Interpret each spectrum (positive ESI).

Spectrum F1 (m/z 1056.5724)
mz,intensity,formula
71.0492,254,C4H7O+
85.0283,411,C4H5O2+
95.0854,341,C7H11+
107.0857,154,C8H11+
109.1010,189,C8H13+
119.0856,165,C9H11+
121.1012,164,C9H13+
127.0389,358,C6H7O3+
141.0179,203,C6H5O4+
145.0494,409,C6H9O4+
147.1167,183,C11H15+
189.1636,150,C14H21+
201.1639,169,C15H21+
423.3610,999,C30H47O+
Interpretation: Likely formula C53H82O20 ([M+NH4]+, ion C53H86NO20+). Confidence 0.86. RT 6.4 min.
Structure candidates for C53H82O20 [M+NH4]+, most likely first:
3-Rha(1-2)Ara(1-2)GluA-22-DDMP Soyasaponenol B (NMR), CC1=C(O)C(=O)CC(OC2CC(C)(C)CC3C4=CCC5C6(C)CCC(OC7OC(C(=O)O)C(O)C(O)C7OC7OCC(O)C(O)C7OC7OC(C)C(O)C(O)C7O)C(C)(CO)C6CCC5(C)C4(C)CCC23C)O1 0.17
not listed 0.83

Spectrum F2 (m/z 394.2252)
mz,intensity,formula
55.0546,131,C4H7+
60.0809,144,
67.0542,230,C5H7+
79.0541,167,C6H7+
81.0697,239,C6H9+
85.0283,999,C4H5O2+
91.0544,91,C7H7+
93.0696,220,C7H9+
95.0854,197,C7H11+
96.0441,216,
107.0855,149,C8H11+
277.2168,104,
359.1896,127,C18H31O5S+ (H2O + NH3 lost)
376.2594,112,
Interpretation: Ion formula C18H36NO6S+; adduct and structure open. This scan alone may not settle the call. Confidence 0.91. RT 6.5 min.

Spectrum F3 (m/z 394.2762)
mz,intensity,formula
55.0545,158,C4H7+
67.0542,217,C5H7+
69.0698,272,C5H9+
81.0698,999,C6H9+
93.0697,334,C7H9+
95.0854,695,C7H11+
107.0854,317,C8H11+
109.1011,426,C8H13+
121.1012,316,C9H13+
122.0269,602,C3H8NO2S+
123.1167,269,C9H15+
135.1168,172,C10H15+
149.1320,268,C11H17+
335.1511,173,
Interpretation: [M+H]+ of C23H39NO2S; best candidate, uncertain: S-geranylgeranyl-cysteine, CC(C)=CCCC(C)=CCCC(C)=CCCC(C)=CCSCC(N)C(=O)O. Class: Prenol lipids. Confidence 0.58. RT 7.3 min.
Structure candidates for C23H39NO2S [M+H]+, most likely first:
S-geranylgeranyl-cysteine, CC(C)=CCCC(C)=CCCC(C)=CCCC(C)=CCSCC(N)C(=O)O 0.58
CC(C)=CCCC(C)=CCC(C=C(C)CCC=C(C)C)SCC(N)C(=O)O 0.06
CC(C)=CCCC(C)=CCCC(C)=CCCC(C)=CCNC(CS)C(=O)O 0.05
CC(C)=CCCC(C)=CCCC(C)=CCCC(C)=CCOC(=O)C(N)CS 0.03
not listed 0.28

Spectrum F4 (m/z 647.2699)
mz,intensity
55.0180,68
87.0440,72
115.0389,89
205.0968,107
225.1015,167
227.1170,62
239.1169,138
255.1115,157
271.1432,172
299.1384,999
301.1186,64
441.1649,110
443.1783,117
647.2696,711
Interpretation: By mass alone: 115.0389 C5H7O3+, 87.0440 C4H7O2+, 55.0180 C3H3O+. No confident formula. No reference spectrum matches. RT 6.4 min.

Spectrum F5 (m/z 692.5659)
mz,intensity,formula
67.0542,288,C5H7+
69.0698,113,C5H9+
81.0696,328,C6H9+
93.0701,114,C7H9+
95.0855,357,C7H11+
107.0858,118,C8H11+
109.1010,152,C8H13+
123.1166,96,C9H15+
165.0906,99,C10H13O2+
261.2206,152,C18H29O+
279.2312,772,C18H31O2+
297.2418,999,C18H33O3+
315.2520,212,C18H35O4+
333.2646,104,
Interpretation: Best ion formula, uncertain: C38H78NO9+. Confidence 0.50. RT 6.6 min.

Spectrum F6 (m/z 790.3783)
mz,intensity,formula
69.0336,86,C4H5O+
93.0698,161,C7H9+
105.0698,999,C8H9+
111.0441,57,C6H7O2+
121.0647,295,C8H9O+
161.9726,42,
181.0609,52,
226.0353,52,C9H8NO6+
267.1245,52,
387.1790,178,C22H27O6+
521.5440,49,
Interpretation: Best ion formula, uncertain: C44H56NO12+. Another ion of the same compound would help confirm this. Confidence 0.78. RT 6.2 min.

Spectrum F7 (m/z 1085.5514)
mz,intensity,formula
61.0285,184,C2H5O2+
81.0698,187,C6H9+
85.0283,447,C4H5O2+
95.0854,378,C7H11+
101.0232,214,C4H5O3+
107.0853,218,C8H11+
109.1011,228,C8H13+
119.0855,183,C9H11+
127.0388,465,C6H7O3+
141.0181,269,C6H5O4+
145.0494,598,C6H9O4+
163.0599,170,C6H11O5+
405.3504,273,C30H45+
423.3611,999,C30H47O+
Interpretation: Likely formula C54H84O22 ([M+H]+, ion C54H85O22+). Confidence 0.71. RT 6.2 min.
Structure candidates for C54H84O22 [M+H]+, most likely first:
CC1=C(O)C(=O)CC(OC2CC(C)(C)CC3C4=CCC5C6(C)CCC(OC7OC(C(=O)O)C(O)C(O)C7OC7OC(CO)C(O)C(O)C7OC7OC(CO)C(O)C(O)C7O)C(C)(CO)C6CCC5(C)C4(C)CCC23C)O1 0.23
CC1=C(O)C(=O)CC(OC23CCC(C)(C)CC2C2=CCC4C5(C)CCC(OC6OC(C(=O)O)C(O)C(O)C6OC6OC(CO)C(O)C(O)C6OC6OC(CO)C(O)C(O)C6O)C(C)(CO)C5CCC4(C)C2(C)CC3C)O1 0.03
not listed 0.74

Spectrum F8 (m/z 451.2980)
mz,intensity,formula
58.9952,189,C2H3S+
67.0542,236,C5H7+
69.0699,265,C5H9+
76.0215,999,C2H6NS+
81.0698,963,C6H9+
93.0698,219,C7H9+
95.0854,414,C7H11+
107.0853,213,C8H11+
109.1011,215,C8H13+
116.0165,235,C4H6NOS+
121.1012,299,C9H13+
149.1327,175,C11H17+
162.0219,624,C5H8NO3S+
179.0481,884,
Interpretation: Likely formula C25H42N2O3S ([M+H]+, ion C25H43N2O3S+). Class: Carboxylic acids and derivatives. Confidence 0.78. RT 6.9 min.
Structure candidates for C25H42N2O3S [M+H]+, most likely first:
S-[(2E,6E,10E)-geranylgeranyl]-cysteinylglycine, CC(C)=CCCC(C)=CCCC(C)=CCCC(C)=CCSCC(N)C(=O)NCC(=O)O 0.47
not listed 0.53

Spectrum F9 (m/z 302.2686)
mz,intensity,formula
57.0700,107,C4H9+
59.9582,27,
70.0651,134,C4H8N+
71.0855,32,C5H11+
73.0284,264,C3H5O2+
88.0755,93,C4H10NO+
94.9617,30,
102.0915,79,C5H12NO+
140.0288,31,
212.2367,44,C14H30N+ (C3H6O3 lost)
230.2468,115,C14H32NO+ (C3H4O2 lost)
256.2621,158,
302.2687,999,C17H36NO3+ precursor
Interpretation: Likely formula C17H35NO3 ([M+H]+, ion C17H36NO3+). Confidence 0.76. RT 6.1 min.

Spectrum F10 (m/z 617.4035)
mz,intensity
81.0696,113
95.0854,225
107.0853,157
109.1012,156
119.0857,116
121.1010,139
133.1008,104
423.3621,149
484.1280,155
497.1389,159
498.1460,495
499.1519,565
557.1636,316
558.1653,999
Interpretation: Best ion formula, uncertain: C36H57O8+. RT 6.2 min.

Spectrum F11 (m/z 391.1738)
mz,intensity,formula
57.0701,40,C4H9+
71.0853,37,
149.0234,90,C8H5O3+
165.0912,76,C10H13O2+
193.0498,45,C10H9O4+ (C11H18O3 lost)
217.0493,40,
221.0439,173,C11H9O5+ (C10H18O2 lost)
235.0588,57,
244.0730,43,
259.0959,493,C15H15O4+ (C6H12O3 lost)
277.1065,999,C15H17O5+ (C6H10O2 lost)
292.1301,927,C16H20O5+•
292.1627,39,
354.2774,55,
Interpretation: Likely formula C21H26O7 ([M+H]+, ion C21H27O7+). Confidence 0.79. RT 5.7 min.

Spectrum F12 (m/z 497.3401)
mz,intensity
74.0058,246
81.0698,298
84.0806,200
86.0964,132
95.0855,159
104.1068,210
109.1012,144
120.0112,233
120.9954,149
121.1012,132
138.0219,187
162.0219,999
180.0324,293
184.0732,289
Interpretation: Formula candidates: C27H49N2O4S+ 0.78. If C27H49N2O4S+: peaks explained: 180.0324 C5H10NO4S+, 162.0219 C5H8NO3S+, 138.0219 C3H8NO3S+, 121.1012 C9H13+, 120.9954 C3H5O3S+, 120.0112 C3H6NO2S+, 109.1012 C8H13+, 104.1068 C5H14NO+, 95.0855 C7H11+, 86.0964 C5H12N+, 84.0806 C5H10N+, 81.0698 C6H9+, 74.0058 C2H4NS+. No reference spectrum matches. RT 7.9 min.

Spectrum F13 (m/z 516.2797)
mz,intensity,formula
55.0544,34,
85.0284,38,
95.0855,45,C7H11+
123.0439,999,C7H7O2+
137.0597,39,
147.0439,108,C9H7O2+
149.0597,42,C9H9O2+
163.0750,49,C10H11O2+
277.2151,34,
305.2106,469,C19H29O3+
323.2210,406,C19H31O4+ (C6H11NO6 lost)
329.2108,51,
381.2059,34,
427.2100,51,C25H31O6+ (H11NO4 lost)
Interpretation: Likely formula C25H38O10 ([M+NH4]+, ion C25H42NO10+). Confidence 0.79. RT 5.9 min.

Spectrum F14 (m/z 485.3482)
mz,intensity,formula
60.0560,87,
67.0545,151,C5H7+
70.0650,382,C4H8N+
81.0700,54,C6H9+
93.0700,55,C7H9+
105.0700,92,C8H9+
112.0869,110,C5H10N3+
115.0872,61,C5H11N2O+
116.0709,171,C5H10NO2+
119.0860,54,C9H11+
131.0858,53,C10H11+
158.0930,160,C6H12N3O2+
175.1195,98,C6H15N4O2+
485.3476,999,C28H45N4O3+ precursor
Interpretation: Tentatively the lipid FA 22:6 amide of arginine (C28H44N4O3, [M+H]+). Confidence 0.85. RT 6.7 min.

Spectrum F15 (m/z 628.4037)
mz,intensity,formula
69.0701,46,C5H9+
81.0698,82,C6H9+
95.0855,66,C7H11+
109.0649,43,C7H9O+
109.1014,41,C8H13+
123.0438,111,C7H7O2+
137.0596,999,C8H9O2+
161.0594,104,C10H9O2+
177.0910,80,C11H13O2+
203.0700,91,C12H11O3+
233.0807,44,C13H13O4+
277.0703,54,C14H13O6+
399.3248,58,C27H43O2+
417.3356,451,C27H45O3+
Interpretation: Best ion formula, uncertain: C33H58NO10+. Confidence 0.69. RT 7.2 min.

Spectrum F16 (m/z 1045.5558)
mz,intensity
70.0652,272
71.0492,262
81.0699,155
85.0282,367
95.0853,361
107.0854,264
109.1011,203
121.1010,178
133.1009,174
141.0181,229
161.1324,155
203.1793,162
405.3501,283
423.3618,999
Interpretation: By mass alone: 161.1324 C12H17+, 141.0181 C6H5O4+, 133.1009 C10H13+, 121.1010 C9H13+, 109.1011 C8H13+, 107.0854 C8H11+, 95.0853 C7H11+, 85.0282 C4H5O2+, 81.0699 C6H9+, 71.0492 C4H7O+, 70.0652 C4H8N+. No confident formula. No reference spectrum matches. RT 5.9 min.

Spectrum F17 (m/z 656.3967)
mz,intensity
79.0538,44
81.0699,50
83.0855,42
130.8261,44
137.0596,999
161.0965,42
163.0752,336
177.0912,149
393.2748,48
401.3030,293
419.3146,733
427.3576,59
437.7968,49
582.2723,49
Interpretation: By mass alone: 81.0699 C6H9+. No confident formula. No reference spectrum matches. RT 6.1 min.

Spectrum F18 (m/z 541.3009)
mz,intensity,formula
70.0651,111,C4H8N+
94.0650,71,C6H8N+
116.0703,258,C5H10NO2+
120.0809,257,C8H10N+
122.0600,170,C7H8NO+
138.0912,999,C8H12NO+
140.1073,210,C8H14NO+
207.1494,210,C12H19N2O+
235.1447,63,C13H19N2O2+
251.1750,481,C14H23N2O2+
263.1379,151,C14H19N2O3+
279.1704,370,C15H23N2O3+
426.2372,342,C24H32N3O4+ (C5H9NO2 lost)
541.3014,243,C29H41N4O6+ precursor
Interpretation: Likely formula C29H40N4O6 ([M+H]+, ion C29H41N4O6+). Confidence 0.73. RT 6.0 min.

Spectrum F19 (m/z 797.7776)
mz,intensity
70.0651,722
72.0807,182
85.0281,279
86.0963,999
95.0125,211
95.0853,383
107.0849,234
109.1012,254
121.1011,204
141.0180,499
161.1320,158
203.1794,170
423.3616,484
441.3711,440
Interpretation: By mass alone: 161.1320 C12H17+, 141.0180 C6H5O4+, 121.1011 C9H13+, 109.1012 C8H13+, 107.0849 C8H11+, 95.0853 C7H11+, 95.0125 C5H3O2+, 86.0963 C5H12N+, 85.0281 C4H5O2+, 72.0807 C4H10N+, 70.0651 C4H8N+. No confident formula. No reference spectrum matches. RT 6.1 min.

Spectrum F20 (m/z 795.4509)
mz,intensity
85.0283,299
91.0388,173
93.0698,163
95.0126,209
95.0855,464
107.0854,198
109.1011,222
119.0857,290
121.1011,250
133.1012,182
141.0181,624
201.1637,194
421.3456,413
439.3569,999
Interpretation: By mass alone: 141.0181 C6H5O4+, 133.1012 C10H13+, 121.1011 C9H13+, 119.0857 C9H11+, 109.1011 C8H13+, 107.0854 C8H11+, 95.0855 C7H11+, 95.0126 C5H3O2+, 93.0698 C7H9+, 91.0388 C3H7O3+, 85.0283 C4H5O2+. No confident formula. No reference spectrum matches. RT 6.5 min.

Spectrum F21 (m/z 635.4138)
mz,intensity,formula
81.0698,416,C6H9+
93.0698,378,C7H9+
95.0127,378,C5H3O2+
95.0854,782,C7H11+
105.0698,416,C8H9+
107.0855,531,C8H11+
109.1011,522,C8H13+
119.0855,358,C9H11+
121.1011,429,C9H13+
133.1011,316,C10H13+
141.0181,999,C6H5O4+
203.1792,298,C15H23+
423.3617,642,C30H47O+
441.3729,493,C30H49O2+ (C6H10O7 lost)
Interpretation: Likely formula C36H58O9 ([M+H]+, ion C36H59O9+). Confidence 0.88. RT 6.2 min.
Structure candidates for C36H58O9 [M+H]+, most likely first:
soyasapogenol B 3-O-beta-glucuronide, CC1(C)CC(O)C2(C)CCC3(C)C(=CCC4C5(C)CCC(OC6OC(C(=O)O)C(O)C(O)C6O)C(C)(CO)C5CCC43C)C2C1 0.17
not listed 0.83

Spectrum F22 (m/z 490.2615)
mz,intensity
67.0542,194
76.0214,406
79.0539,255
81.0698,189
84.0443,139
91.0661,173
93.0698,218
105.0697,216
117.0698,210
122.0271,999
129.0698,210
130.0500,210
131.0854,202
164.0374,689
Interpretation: Formula candidates: C27H40NO5S+ 0.86. If C27H40NO5S+: main product ions: 164.0374 C5H10NO3S+, 131.0854 C10H11+, 130.0500 C5H8NO3+, 129.0698 C10H9+, 122.0271 C3H8NO2S+, 117.0698 C9H9+, 105.0697 C8H9+, 93.0698 C7H9+, 84.0443 C4H6NO+, 81.0698 C6H9+, 79.0539 C6H7+, 76.0214 C2H6NS+, 67.0542 C5H7+. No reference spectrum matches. RT 7.5 min.

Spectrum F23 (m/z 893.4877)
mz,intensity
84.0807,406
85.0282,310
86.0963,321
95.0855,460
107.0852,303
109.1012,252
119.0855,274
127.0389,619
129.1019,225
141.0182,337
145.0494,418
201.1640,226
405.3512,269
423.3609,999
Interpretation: By mass alone: 145.0494 C6H9O4+, 141.0182 C6H5O4+, 129.1019 C6H13N2O+, 127.0389 C6H7O3+, 119.0855 C9H11+, 109.1012 C8H13+, 107.0852 C8H11+, 95.0855 C7H11+, 86.0963 C5H12N+, 85.0282 C4H5O2+, 84.0807 C5H10N+. No confident formula. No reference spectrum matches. RT 6.5 min.

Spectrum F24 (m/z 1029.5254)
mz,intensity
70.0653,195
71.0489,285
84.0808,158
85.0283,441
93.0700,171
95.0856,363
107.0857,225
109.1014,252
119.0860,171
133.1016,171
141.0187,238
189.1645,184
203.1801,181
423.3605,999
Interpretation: By mass alone: 133.1016 C10H13+, 109.1014 C8H13+, 107.0857 C8H11+, 95.0856 C7H11+, 93.0700 C7H9+, 85.0283 C4H5O2+, 84.0808 C5H10N+, 71.0489 C4H7O+, 70.0653 C4H8N+. No confident formula. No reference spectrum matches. RT 5.7 min.

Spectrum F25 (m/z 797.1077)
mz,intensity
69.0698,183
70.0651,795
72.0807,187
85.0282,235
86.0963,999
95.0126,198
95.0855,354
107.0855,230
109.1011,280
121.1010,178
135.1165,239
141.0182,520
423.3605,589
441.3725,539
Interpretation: By mass alone: 141.0182 C6H5O4+, 135.1165 C10H15+, 121.1010 C9H13+, 109.1011 C8H13+, 107.0855 C8H11+, 95.0855 C7H11+, 95.0126 C5H3O2+, 86.0963 C5H12N+, 85.0282 C4H5O2+, 72.0807 C4H10N+, 70.0651 C4H8N+, 69.0698 C5H9+. No confident formula. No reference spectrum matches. RT 6.1 min.

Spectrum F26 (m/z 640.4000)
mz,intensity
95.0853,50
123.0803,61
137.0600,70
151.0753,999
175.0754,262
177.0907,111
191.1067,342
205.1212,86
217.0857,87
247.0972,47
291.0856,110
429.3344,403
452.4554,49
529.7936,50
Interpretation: By mass alone: 151.0753 C9H11O2+, 137.0600 C8H9O2+, 123.0803 C8H11O+, 95.0853 C7H11+. No confident formula. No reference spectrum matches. RT 7.9 min.

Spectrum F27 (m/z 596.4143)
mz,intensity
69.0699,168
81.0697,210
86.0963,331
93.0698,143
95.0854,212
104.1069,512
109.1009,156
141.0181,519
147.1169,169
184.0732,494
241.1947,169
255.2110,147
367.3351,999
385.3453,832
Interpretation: By mass alone: 147.1169 C11H15+, 141.0181 C6H5O4+, 109.1009 C8H13+, 104.1069 C5H14NO+, 95.0854 C7H11+, 93.0698 C7H9+, 86.0963 C5H12N+, 81.0697 C6H9+, 69.0699 C5H9+. No confident formula. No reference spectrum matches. RT 7.7 min.

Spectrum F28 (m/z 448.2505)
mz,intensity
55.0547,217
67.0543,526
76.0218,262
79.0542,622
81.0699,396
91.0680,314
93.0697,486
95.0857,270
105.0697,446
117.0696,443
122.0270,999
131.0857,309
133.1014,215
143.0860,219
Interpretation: Best ion formula, uncertain: C25H36NO6+. The selected precursor is its M+2 isotope peak. Confidence 0.53. RT 6.7 min.

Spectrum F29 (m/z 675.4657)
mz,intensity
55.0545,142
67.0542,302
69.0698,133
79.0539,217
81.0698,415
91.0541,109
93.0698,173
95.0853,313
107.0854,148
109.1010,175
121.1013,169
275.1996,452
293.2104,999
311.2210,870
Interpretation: Formula candidates: C36H67O11+ 0.74. The first would be C36H66O11 as [M+H]+. If C36H67O11+: peaks explained: 311.2210 C18H31O4+, 293.2104 C18H29O3+, 275.1996 C18H27O2+, 121.1013 C9H13+, 109.1010 C8H13+, 107.0854 C8H11+, 95.0853 C7H11+, 93.0698 C7H9+, 91.0541 C7H7+, 81.0698 C6H9+, 79.0539 C6H7+, 69.0698 C5H9+, 67.0542 C5H7+, 55.0545 C4H7+. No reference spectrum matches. RT 6.4 min.

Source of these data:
Sample origin: Mus musculus
MS platform: Q Exactive
Extract: 70% methanol
Material: cecum
Project: BAAT knockout mouse metabolome
Tags: Mouse, bile acid, BAAT
